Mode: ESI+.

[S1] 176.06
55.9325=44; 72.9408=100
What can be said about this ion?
Reads as inorganic or metal-containing ion. A better scan would help confirm this. Retention 8.6 min.

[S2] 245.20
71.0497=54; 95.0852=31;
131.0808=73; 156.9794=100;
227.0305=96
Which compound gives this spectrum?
Reads as inorganic or metal-containing ion. A better scan would help confirm this. Retention 8.6 min.

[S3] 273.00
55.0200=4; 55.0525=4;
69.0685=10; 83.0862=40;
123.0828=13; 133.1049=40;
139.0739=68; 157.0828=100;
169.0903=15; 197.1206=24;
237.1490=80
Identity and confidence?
Reads as inorganic or metal-containing ion. A better scan would help confirm this. Retention 8.5 min.

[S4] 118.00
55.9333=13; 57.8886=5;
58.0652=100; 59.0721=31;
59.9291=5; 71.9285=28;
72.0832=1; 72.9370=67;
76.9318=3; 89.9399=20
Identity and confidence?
Reads as inorganic or metal-containing ion. Retention 8.6 min.

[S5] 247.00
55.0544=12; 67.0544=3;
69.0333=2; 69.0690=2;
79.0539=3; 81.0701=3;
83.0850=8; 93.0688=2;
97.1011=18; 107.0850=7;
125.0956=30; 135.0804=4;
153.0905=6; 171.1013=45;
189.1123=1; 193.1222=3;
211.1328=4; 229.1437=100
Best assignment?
Reads as inorganic or metal-containing ion. A better scan would help confirm this. Retention 8.6 min.

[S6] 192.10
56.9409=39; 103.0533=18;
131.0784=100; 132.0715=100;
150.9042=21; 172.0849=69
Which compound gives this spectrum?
Reads as inorganic or metal-containing ion. A better scan would help confirm this. Retention 8.6 min.

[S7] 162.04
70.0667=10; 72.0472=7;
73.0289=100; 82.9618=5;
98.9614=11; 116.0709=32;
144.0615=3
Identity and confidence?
By mass alone: 73.0289 C3H5O2+. No confident formula. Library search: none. Retention 8.6 min.

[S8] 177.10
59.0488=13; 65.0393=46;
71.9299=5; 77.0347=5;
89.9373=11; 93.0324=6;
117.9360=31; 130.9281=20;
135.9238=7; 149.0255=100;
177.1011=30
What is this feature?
Reads as inorganic or metal-containing ion. A better scan would help confirm this. Retention 8.6 min.

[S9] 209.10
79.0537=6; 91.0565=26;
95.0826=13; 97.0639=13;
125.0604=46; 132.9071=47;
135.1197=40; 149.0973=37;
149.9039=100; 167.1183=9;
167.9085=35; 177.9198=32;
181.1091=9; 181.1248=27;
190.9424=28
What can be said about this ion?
Reads as inorganic or metal-containing ion. A better scan would help confirm this. Retention 8.5 min.

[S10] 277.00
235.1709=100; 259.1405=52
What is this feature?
Reads as inorganic or metal-containing ion. A better scan would help confirm this. Retention 8.6 min.

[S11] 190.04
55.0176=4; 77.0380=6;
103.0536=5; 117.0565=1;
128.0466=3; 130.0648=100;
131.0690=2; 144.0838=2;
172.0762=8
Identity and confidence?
Reads as inorganic or metal-containing ion. A better scan would help confirm this. Retention 8.6 min.

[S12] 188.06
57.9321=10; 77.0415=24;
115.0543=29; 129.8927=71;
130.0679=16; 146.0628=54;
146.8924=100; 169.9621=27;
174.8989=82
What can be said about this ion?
Reads as inorganic or metal-containing ion. Retention 8.6 min.

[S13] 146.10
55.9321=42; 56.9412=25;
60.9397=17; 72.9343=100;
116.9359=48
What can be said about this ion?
Reads as inorganic or metal-containing ion. A better scan would help confirm this. Retention 8.6 min.

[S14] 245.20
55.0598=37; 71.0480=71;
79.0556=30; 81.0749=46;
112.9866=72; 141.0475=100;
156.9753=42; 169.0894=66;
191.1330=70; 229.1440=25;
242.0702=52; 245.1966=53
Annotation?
Reads as inorganic or metal-containing ion. A better scan would help confirm this. Retention 8.5 min.

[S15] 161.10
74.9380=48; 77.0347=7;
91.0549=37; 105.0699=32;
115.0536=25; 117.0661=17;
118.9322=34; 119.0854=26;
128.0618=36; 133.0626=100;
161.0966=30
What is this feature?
Reads as inorganic or metal-containing ion. A better scan would help confirm this. Retention 8.6 min.

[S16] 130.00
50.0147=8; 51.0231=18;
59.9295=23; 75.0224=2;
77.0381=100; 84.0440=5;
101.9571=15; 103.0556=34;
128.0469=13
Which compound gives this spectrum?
Reads as inorganic or metal-containing ion. A better scan would help confirm this. Retention 8.6 min.

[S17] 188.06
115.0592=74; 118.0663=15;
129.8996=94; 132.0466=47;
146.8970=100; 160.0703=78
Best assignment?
Reads as inorganic or metal-containing ion. A better scan would help confirm this. Retention 8.6 min.

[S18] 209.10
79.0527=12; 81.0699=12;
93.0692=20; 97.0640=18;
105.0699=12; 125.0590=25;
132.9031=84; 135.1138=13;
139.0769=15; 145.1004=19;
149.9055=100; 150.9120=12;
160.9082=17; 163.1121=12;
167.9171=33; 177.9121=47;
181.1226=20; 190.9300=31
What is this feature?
Reads as inorganic or metal-containing ion. Retention 8.6 min.

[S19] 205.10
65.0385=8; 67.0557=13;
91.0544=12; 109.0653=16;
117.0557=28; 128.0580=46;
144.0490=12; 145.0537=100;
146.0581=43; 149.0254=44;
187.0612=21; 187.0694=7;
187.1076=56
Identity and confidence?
Reads as inorganic or metal-containing ion. A better scan would help confirm this. Retention 8.5 min.

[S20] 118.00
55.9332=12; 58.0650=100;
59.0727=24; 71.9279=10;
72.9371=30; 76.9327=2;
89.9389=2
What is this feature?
Reads as inorganic or metal-containing ion. A better scan would help confirm this. Retention 8.5 min.

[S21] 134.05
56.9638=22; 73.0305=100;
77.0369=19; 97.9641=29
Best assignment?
Reads as inorganic or metal-containing ion. A better scan would help confirm this. Retention 8.6 min.

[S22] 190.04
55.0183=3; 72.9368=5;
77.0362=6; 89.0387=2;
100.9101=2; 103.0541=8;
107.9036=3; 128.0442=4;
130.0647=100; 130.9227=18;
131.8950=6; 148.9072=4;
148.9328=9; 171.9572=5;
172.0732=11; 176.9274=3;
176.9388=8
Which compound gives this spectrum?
Reads as inorganic or metal-containing ion. A better scan would help confirm this. Retention 8.6 min.

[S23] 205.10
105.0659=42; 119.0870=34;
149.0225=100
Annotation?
Reads as inorganic or metal-containing ion. A better scan would help confirm this. Retention 8.6 min.

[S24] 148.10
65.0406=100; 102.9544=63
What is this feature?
Reads as inorganic or metal-containing ion. A better scan would help confirm this. Retention 8.6 min.

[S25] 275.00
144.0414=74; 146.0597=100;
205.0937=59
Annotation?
Reads as inorganic or metal-containing ion. A better scan would help confirm this. Retention 8.5 min.

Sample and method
Source: Mus musculus
Instrument: ABI Sciex 5600 TripleTOF
Sample metadata: material: serum; genotype: Ahr heterozygous (Ahr+/-); treatment: none (chow diet); chromatography: Reversed phase; ACQUITY UPLC BEH C18 (100 x 2.1mm,1.7um)
Dataset: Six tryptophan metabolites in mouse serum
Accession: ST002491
